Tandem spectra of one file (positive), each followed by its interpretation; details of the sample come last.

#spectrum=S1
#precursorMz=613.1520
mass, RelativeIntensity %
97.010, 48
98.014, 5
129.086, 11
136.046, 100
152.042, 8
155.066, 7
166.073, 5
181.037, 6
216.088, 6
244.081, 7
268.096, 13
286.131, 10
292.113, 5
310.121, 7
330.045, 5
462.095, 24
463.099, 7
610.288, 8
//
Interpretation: Ion formula probably C20H26N10O11P+. This scan alone may not settle the call. (p = 0.72). Elutes at 1.2 min.
Fragment ions: 181.037 C4H10N2O4P+; 166.073 C6H8N5O+; 155.066 C3H11N2O5+
Candidates for C20H25N10O11P [M+H]+, with the chance of each: Nc1nc2c(ncn2C2OC(COP(=O)(O)OC3C(CO)OC(n4cnc5c(N)ncnc54)C3O)C(O)C2O)c(=O)[nH]1, p=0.13; Nc1nc2c(ncn2C2OC(CO)C(O)C2OP(=O)(O)OCC2OC(n3cnc4c(N)ncnc43)C(O)C2O)c(=O)[nH]1, p=0.09; Nc1nc2c(ncn2C2OC(CO)C(OP(=O)(O)OCC3OC(n4cnc5c(N)ncnc54)C(O)C3O)C2O)c(=O)[nH]1, p=0.05; COC1OC(n2cnc3c(=O)[nH]c(N)nc32)C(O)C1OP(=O)(O)OCC1OC(n2cnc3c(N)ncnc32)C(O)C1O, p=0.03; none of these, p=0.70

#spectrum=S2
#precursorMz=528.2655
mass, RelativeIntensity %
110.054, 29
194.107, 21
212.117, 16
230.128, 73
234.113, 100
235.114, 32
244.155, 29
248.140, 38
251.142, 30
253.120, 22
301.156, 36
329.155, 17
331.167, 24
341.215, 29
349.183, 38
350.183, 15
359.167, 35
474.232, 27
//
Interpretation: Ion C23H38N5O9+, likely [M+H]+ of C23H37N5O9; structure open. This scan alone may not settle the call. (p = 0.74). Elutes at 1.2 min.
Fragment ions: 474.232 C20H34N4O9+•; 359.167 C15H25N3O7+•; 329.155 C11H25N2O9+; 301.156 C17H21N2O3+; 253.120 C15H15N3O+•; 248.140 C13H18N3O2+; 234.113 C13H16NO3+; 230.128 C13H16N3O+; 212.117 C13H14N3+
Candidates for C23H37N5O9 [M+H]+, with the chance of each: CC(C)CC(NCC(=O)C(O)C(O)C(O)CO)C(=O)NC(Cc1cnc[nH]1)C(=O)N1CCCC1C(=O)O (in silico), p=0.12; none of these, p=0.88

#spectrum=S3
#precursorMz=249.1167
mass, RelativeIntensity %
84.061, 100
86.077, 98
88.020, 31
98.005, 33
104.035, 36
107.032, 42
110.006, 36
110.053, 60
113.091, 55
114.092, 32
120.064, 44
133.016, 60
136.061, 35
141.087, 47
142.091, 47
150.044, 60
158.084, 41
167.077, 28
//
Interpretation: No confident formula. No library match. Elutes at 1.2 min.

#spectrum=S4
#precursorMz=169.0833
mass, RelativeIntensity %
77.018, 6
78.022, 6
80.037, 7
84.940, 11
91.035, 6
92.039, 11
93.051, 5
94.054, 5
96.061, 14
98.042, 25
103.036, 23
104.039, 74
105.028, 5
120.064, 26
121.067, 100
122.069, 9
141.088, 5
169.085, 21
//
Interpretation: Ion formula probably C5H9N6O+. This ion alone may not settle the call. Some main peaks are unassigned, so the spectrum may be mixed. Elutes at 1.3 min.

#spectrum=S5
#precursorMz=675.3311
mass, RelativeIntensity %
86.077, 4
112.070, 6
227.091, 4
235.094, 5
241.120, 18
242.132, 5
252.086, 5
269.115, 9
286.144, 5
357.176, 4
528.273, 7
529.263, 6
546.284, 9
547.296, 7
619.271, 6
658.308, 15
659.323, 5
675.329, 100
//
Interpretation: Ion C27H47N8O12+, likely [M+H]+ of C27H46N8O12; structure open. This scan alone may not settle the call. (p = 0.82). Elutes at 1.3 min.
Fragment ions: 675.329 precursor; 658.308 C27H44N7O12+ loss of NH3; 619.271 C23H39N8O12+ loss of C4H8; 528.273 C21H42N3O12+; 286.144 C17H20NO3+; 269.115 C13H13N6O+; 252.086 C12H14NO5+; 241.120 C12H13N6+; 235.094 C9H11N6O2+; 227.091 C11H15O5+
Candidates for C27H46N8O12 [M+H]+, with the chance of each: CC(C)CC(NC(=O)C(CCC(=O)O)NC(=O)C(N)CCCN=C(N)N)C(=O)NC(CCC(=O)O)C(=O)NC(CCC(=O)O)C(=O)O, p=0.13; CCC(C)C(NC(=O)C(CCC(=O)O)NC(=O)C(N)CCCNC(=N)N)C(=O)NC(CCC(=O)O)C(=O)NC(CCC(=O)O)C(=O)O (in silico), p=0.04; none of these, p=0.83

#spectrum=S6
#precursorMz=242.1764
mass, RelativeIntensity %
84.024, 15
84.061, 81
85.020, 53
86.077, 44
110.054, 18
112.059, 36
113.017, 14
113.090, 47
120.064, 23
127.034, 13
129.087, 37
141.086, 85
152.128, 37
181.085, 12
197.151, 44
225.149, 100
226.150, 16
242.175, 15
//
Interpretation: Ion formula probably C13H24NO3+. Some main peaks are unassigned, so the spectrum may be mixed. Elutes at 1.3 min.

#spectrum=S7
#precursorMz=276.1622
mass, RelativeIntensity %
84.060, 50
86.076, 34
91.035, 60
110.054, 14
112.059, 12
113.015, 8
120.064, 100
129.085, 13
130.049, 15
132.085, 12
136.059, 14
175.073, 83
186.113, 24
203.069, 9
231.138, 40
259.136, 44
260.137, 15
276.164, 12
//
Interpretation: Mass differences fit NH3 to 259.136. Fragments with one fitting formula: 130.049 C5H8NO3+. No confident formula. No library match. Elutes at 1.4 min.

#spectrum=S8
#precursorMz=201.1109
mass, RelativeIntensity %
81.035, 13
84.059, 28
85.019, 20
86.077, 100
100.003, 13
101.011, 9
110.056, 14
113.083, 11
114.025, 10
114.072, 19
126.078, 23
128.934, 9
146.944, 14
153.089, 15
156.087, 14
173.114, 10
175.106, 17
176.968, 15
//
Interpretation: Mass differences fit C2H5NO2 to 126.078. No confident formula. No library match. Elutes at 1.5 min.

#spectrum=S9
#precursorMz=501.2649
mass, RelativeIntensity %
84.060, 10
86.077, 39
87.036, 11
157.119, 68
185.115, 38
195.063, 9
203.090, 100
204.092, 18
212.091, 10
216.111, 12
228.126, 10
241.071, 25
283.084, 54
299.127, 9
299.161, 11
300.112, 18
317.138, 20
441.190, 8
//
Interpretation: Ion C21H37N6O8+, likely [M+H]+ of C21H36N6O8; structure open. This scan alone may not settle the call. (p = 0.71). Elutes at 1.5 min.
Fragment ions: 299.161 C14H23N2O5+; 212.091 C10H14NO4+; 185.115 C6H13N6O+

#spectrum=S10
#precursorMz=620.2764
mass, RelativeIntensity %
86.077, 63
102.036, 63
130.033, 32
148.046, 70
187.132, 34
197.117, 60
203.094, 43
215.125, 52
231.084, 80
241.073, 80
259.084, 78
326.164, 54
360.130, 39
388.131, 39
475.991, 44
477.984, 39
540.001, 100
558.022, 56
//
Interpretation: Ion C25H42N5O13+, likely [M+H]+ of C25H41N5O13; structure open. Class: Polypeptides. This scan alone may not settle the call. (p = 0.90). Elutes at 1.5 min.
Fragment ions: 388.131 C10H22N5O11+; 360.130 C15H22NO9+; 326.164 C22H20N3+; 241.073 C12H9N4O2+; 231.084 C8H13N3O5+•; 197.117 C11H17O3+

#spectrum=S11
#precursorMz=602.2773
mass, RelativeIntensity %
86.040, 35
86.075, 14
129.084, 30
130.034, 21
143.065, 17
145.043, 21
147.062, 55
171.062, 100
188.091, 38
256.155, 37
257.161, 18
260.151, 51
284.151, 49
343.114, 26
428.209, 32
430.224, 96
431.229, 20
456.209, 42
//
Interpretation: Ion C24H40N7O11+, likely [M+H]+ of C24H39N7O11; structure open. This scan alone may not settle the call. (p = 0.88). Elutes at 1.5 min.
Fragment ions: 456.209 C19H30N5O8+; 430.224 C13H32N7O9+; 428.209 C13H30N7O9+; 343.114 C14H19N2O8+; 284.151 C15H18N5O+; 188.091 C8H14NO4+

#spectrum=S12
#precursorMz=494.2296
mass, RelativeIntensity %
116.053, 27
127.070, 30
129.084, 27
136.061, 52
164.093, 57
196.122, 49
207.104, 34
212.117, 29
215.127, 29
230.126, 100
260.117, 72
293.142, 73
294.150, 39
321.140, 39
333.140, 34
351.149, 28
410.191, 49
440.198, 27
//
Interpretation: Mass differences fit 3 H2O to 440.198. No confident formula. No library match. Elutes at 1.6 min.

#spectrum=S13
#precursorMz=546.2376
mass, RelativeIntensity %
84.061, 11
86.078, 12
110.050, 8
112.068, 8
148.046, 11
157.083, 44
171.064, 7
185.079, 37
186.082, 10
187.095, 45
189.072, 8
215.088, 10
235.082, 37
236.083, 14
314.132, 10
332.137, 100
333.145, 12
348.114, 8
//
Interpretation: Ion formula probably C22H36N5O11+. This scan alone may not settle the call. (p = 0.74). Elutes at 1.6 min.
Fragment ions: 348.114 C11H18N5O8+; 333.145 C17H21N2O5+; 332.137 C17H20N2O5+•; 215.088 C5H15N2O7+; 185.079 C7H11N3O3+•; 171.064 C8H11O4+

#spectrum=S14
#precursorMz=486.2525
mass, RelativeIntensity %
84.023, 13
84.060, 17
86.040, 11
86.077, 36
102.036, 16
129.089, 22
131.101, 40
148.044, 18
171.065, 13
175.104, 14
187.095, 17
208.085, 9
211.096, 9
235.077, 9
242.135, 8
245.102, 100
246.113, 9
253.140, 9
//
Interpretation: Ion formula probably C21H36N5O8+. This scan alone may not settle the call. Elutes at 1.6 min.

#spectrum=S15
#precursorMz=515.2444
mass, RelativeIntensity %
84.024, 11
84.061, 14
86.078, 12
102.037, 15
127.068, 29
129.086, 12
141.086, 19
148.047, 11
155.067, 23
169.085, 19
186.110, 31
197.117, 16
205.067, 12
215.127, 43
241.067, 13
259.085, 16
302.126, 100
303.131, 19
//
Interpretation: Ion formula probably C21H35N6O9+. This scan alone may not settle the call. (p = 0.70). Elutes at 1.7 min.
Fragment ions: 302.126 C16H18N2O4+•; 215.127 C11H19O4+; 197.117 C11H17O3+

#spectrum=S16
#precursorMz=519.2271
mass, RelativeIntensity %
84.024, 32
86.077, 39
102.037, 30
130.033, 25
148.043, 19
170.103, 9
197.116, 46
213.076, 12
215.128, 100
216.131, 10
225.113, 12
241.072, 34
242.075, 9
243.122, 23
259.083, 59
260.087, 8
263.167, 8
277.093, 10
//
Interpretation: Ion formula probably C21H35N4O11+. This scan alone may not settle the call. (p = 0.66). Elutes at 1.7 min.
Fragment ions: 259.083 C12H11N4O3+; 215.128 C11H19O4+

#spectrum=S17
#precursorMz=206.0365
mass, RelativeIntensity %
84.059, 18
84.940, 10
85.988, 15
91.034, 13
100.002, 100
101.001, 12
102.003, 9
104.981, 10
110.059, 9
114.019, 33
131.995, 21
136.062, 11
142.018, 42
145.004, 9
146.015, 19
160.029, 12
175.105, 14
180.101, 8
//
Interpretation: Mass differences fit C2H4O2 to 146.015. No confident formula. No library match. Elutes at 1.7 min.

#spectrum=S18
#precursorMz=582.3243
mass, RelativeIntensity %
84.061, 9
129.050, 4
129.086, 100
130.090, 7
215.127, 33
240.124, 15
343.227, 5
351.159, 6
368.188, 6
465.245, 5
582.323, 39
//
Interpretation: Ion formula probably C26H44N7O8+. This scan alone may not settle the call. Elutes at 1.8 min.

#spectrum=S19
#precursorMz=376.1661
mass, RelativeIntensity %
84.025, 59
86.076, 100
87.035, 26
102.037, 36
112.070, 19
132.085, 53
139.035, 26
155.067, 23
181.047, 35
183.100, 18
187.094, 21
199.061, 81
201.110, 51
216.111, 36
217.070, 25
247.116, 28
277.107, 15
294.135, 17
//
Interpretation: Ion formula probably C19H23FN3O4+. This scan alone may not settle the call. Elutes at 1.8 min.

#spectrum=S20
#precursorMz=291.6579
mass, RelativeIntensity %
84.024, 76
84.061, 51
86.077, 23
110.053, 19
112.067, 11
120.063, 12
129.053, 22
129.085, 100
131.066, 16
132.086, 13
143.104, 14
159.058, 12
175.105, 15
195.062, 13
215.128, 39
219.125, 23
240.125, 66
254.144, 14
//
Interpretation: No confident formula. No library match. Elutes at 1.8 min.

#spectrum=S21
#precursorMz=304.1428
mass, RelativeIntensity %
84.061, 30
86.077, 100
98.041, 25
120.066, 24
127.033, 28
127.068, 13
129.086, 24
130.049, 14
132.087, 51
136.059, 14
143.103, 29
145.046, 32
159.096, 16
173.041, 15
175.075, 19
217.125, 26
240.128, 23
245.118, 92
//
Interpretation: Fragments with one fitting formula: 130.049 C5H8NO3+, 120.066 C4H10NO3+. No confident formula. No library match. Elutes at 1.8 min.

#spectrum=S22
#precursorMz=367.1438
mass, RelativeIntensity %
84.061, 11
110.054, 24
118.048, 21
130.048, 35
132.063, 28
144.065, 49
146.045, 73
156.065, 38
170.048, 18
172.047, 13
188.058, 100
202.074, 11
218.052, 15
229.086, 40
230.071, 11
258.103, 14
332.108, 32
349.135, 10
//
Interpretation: Mass differences fit H2O + NH3 to 332.108. Fragments with one fitting formula: 144.065 C6H10NO3+. Formula candidates: C16H23N4O4S+ (score 0.15, explains 82%). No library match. Elutes at 1.8 min.

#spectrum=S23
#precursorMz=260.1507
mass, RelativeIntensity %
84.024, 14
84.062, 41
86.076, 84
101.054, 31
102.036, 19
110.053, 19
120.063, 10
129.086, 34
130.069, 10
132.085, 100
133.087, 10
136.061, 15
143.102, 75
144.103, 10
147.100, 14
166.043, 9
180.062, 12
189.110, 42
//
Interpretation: No confident formula. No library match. Elutes at 1.8 min.

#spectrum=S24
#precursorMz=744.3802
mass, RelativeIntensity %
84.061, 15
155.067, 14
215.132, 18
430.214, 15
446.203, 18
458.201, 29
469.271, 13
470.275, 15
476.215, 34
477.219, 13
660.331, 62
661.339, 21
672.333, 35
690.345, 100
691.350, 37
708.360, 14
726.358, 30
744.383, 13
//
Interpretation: Mass differences fit 2 H2O to 708.360, 3 H2O to 690.345. No confident formula. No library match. Elutes at 1.9 min.

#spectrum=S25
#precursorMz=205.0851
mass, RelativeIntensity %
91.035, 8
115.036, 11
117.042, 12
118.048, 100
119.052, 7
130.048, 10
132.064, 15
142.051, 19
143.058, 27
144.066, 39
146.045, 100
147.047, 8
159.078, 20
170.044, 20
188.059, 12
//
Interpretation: Mass differences fit NH3 to 188.059. No confident formula. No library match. Elutes at 1.9 min.

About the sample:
Mass spectrometer: maXis
Strain: Prevotella bivia DNF00650
Extract: methanol
Time: 72 h anaerobic incubation
Method: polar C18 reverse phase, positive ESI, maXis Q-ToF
Run type: medium control
Medium: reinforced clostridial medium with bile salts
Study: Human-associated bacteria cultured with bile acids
